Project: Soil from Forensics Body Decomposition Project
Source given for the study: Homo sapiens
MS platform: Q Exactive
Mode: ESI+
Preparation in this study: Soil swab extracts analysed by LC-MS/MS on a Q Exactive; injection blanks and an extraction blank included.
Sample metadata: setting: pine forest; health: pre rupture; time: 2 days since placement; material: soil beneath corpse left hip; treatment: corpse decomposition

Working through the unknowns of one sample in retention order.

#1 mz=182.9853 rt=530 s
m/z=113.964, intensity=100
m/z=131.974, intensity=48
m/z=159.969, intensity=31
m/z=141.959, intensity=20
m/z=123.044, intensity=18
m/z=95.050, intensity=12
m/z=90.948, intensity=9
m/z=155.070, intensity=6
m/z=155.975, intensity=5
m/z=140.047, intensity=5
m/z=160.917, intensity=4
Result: Reads as inorganic or metal-containing ion. (p = 0.80)

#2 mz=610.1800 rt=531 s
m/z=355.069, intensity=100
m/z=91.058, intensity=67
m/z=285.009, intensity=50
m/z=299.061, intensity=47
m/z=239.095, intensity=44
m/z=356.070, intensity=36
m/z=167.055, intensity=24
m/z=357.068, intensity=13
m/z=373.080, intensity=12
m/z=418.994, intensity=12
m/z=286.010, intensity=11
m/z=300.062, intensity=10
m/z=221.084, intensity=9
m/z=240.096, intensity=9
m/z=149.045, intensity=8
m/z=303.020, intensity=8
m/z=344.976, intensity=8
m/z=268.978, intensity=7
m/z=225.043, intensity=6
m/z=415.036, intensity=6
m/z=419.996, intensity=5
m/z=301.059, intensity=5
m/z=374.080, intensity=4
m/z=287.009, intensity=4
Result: Reads as siloxane background ion. (p = 0.95)

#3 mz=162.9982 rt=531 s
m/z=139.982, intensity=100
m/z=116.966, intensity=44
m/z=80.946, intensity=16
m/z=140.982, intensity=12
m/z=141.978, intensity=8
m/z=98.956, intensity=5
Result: Reads as inorganic or metal-containing ion. (p = 0.80)

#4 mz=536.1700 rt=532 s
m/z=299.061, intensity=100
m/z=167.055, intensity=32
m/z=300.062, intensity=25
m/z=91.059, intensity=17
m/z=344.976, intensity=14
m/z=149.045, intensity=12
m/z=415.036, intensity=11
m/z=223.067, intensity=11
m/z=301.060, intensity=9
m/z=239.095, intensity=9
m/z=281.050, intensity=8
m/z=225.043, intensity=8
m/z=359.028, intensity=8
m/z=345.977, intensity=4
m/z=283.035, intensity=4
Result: Reads as siloxane background ion. (p = 0.95)

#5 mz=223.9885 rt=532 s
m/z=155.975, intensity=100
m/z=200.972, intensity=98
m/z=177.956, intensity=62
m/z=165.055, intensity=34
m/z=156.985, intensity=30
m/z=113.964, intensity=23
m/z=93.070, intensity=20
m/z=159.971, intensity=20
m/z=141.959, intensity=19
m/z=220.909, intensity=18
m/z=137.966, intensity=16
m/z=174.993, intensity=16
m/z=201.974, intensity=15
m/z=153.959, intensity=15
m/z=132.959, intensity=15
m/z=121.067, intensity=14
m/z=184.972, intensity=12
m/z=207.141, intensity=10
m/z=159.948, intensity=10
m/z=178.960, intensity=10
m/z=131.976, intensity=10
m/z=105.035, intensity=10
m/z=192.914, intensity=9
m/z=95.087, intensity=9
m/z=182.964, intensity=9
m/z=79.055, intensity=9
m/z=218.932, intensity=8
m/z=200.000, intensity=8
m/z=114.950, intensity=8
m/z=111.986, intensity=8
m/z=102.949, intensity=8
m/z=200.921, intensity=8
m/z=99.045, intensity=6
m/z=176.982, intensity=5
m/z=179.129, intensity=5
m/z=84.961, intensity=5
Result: Reads as inorganic or metal-containing ion. (p = 0.80)

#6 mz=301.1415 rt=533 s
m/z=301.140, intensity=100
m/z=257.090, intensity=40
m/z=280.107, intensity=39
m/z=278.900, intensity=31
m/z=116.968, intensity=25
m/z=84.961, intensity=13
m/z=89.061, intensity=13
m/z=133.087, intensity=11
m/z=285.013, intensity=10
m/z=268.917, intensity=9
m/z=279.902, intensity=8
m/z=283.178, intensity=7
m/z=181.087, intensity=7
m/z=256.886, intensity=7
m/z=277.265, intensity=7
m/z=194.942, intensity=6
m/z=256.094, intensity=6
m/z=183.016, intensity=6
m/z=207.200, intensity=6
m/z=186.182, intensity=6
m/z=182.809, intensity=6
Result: Best ion formula, uncertain: C16H22NaO4+. Another ion of the same compound would help confirm this.

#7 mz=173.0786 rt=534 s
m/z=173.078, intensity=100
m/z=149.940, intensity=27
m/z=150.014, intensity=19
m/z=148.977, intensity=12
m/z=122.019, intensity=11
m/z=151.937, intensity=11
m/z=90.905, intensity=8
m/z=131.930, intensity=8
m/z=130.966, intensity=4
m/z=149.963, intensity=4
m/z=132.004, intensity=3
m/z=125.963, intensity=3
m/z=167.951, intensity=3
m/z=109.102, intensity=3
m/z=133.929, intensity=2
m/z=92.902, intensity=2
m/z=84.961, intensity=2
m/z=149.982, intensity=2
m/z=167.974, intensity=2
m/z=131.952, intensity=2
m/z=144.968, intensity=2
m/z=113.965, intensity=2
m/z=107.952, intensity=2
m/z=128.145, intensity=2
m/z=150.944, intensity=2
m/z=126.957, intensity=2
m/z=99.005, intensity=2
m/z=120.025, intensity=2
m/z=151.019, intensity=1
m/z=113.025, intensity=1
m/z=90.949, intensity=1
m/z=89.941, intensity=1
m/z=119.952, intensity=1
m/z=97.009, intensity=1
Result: Best ion formula, uncertain: C6H14NaO4+. This spectrum alone may not be enough to confirm it.

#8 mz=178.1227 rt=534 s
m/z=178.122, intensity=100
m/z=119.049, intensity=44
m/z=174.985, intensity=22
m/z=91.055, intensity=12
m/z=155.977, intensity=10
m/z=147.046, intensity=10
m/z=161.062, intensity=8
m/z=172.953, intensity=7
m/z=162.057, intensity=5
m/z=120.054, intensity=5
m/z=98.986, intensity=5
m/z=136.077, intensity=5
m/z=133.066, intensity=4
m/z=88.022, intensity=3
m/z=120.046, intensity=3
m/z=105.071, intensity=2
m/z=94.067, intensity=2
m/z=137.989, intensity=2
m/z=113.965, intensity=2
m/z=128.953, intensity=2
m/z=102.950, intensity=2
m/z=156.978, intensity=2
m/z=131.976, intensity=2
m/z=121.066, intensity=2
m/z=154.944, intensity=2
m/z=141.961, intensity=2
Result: Neutral losses: C3H9N to 119.049. Best ion formula, uncertain: C11H16NO+.

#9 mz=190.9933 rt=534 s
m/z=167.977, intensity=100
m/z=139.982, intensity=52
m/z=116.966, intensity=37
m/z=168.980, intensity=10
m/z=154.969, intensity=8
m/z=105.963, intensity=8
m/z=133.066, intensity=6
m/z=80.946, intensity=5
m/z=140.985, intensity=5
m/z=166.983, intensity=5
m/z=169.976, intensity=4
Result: Reads as inorganic or metal-containing ion. (p = 0.80)

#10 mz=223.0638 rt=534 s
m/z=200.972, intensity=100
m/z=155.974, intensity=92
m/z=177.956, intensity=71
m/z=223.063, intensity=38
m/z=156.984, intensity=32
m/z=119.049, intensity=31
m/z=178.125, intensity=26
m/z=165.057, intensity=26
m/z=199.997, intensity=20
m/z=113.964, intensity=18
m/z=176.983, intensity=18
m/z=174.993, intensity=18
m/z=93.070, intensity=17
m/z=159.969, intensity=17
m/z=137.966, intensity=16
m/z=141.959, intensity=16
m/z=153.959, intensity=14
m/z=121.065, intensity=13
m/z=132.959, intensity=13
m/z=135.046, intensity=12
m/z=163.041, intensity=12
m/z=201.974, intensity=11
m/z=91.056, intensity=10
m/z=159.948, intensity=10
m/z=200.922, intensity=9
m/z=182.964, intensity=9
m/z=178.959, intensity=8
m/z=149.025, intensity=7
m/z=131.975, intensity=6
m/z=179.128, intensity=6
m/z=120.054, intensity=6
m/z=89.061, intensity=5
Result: By mass alone: 121.065 C8H9O+, 93.070 C7H9+.

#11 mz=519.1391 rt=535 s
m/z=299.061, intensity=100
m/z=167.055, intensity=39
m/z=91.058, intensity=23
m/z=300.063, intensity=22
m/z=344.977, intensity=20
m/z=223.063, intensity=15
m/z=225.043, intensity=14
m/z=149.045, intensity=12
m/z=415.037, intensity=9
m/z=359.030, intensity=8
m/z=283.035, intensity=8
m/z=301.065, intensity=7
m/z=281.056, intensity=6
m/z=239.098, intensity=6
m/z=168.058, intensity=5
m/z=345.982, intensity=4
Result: Reads as siloxane background ion. (p = 0.95)

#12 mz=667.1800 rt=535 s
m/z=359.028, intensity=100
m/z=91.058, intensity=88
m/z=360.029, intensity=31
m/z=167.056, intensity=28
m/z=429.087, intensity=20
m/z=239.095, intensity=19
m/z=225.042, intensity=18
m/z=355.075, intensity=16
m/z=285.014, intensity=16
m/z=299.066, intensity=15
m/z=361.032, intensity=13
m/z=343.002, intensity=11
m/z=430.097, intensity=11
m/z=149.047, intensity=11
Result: Reads as siloxane background ion. (p = 0.95)

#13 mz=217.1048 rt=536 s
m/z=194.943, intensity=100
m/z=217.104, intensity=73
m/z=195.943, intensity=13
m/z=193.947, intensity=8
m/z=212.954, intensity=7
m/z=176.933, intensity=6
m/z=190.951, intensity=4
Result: Reads as inorganic or metal-containing ion. (p = 0.80)

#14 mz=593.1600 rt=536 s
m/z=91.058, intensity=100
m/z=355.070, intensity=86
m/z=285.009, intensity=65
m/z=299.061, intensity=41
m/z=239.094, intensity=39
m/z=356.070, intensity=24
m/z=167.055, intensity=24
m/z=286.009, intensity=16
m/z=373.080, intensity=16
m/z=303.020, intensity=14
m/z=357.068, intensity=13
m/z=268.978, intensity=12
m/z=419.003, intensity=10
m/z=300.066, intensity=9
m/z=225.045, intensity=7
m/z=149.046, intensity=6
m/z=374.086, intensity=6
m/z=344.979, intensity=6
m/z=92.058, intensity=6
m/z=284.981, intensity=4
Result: Reads as siloxane background ion. (p = 0.95)

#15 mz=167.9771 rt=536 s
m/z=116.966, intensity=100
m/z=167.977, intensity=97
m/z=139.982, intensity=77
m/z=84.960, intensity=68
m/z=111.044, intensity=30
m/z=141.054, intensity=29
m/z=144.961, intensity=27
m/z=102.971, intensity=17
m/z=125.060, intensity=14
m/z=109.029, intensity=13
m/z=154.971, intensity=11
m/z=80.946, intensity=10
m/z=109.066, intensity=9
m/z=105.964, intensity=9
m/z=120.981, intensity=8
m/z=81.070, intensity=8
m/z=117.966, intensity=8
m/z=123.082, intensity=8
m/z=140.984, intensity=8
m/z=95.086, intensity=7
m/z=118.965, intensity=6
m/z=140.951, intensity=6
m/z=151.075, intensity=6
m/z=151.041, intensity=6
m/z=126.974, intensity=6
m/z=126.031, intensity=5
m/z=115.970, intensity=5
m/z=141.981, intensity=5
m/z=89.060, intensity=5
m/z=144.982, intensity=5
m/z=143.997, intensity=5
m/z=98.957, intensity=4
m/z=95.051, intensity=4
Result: Reads as inorganic or metal-containing ion. (p = 0.80)

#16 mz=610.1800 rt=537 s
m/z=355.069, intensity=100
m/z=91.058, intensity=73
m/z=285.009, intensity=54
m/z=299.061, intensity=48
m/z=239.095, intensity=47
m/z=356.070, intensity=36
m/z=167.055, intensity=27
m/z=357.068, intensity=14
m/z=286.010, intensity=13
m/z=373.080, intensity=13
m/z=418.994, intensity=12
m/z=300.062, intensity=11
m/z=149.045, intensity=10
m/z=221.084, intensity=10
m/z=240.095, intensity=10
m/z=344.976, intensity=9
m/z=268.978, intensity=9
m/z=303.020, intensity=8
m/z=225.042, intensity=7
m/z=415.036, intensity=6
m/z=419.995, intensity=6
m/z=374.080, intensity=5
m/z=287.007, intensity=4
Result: Reads as siloxane background ion. (p = 0.95)
